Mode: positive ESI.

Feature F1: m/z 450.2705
> 70 %: 247.0586
30–70 %: 137.0603 [C8H9O2+]	245.0645
10–30 %: 81.0706 [C6H9+]	85.0290 [C4H5O2+]	93.0704 [C7H9+]	97.0289 [C5H5O2+]	107.0860 [C8H11+]	109.1017 [C8H13+]	144.1022
ID: Likely formula C21H36O9 ([M+NH4]+, ion C21H40NO9+). A better scan would help confirm this. Retention time: 607 s.

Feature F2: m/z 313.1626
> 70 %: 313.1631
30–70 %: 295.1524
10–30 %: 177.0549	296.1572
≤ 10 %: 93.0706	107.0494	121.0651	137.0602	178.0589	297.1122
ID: Mass differences fit H2O to 295.1524. Small ions: 121.0651 C8H9O+, 107.0494 C7H7O+, 93.0706 C7H9+. Retention time: 607 s.

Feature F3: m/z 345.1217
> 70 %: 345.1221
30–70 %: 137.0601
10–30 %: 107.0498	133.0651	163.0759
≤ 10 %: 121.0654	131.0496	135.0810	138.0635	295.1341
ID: Small ions: 135.0810 C9H11O+, 133.0651 C9H9O+, 121.0654 C8H9O+, 107.0498 C7H7O+. Ranked ion formulas (unconfirmed): C14H22N2O6P+ (75% of fragment height); C12H25O9S+ (67% of fragment height); C19H18N2NaO3+ (75% of fragment height). Retention time: 607 s.

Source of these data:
Organism: Cyrtopodium glutiniferum
MS platform: Q Exactive Plus
Preparation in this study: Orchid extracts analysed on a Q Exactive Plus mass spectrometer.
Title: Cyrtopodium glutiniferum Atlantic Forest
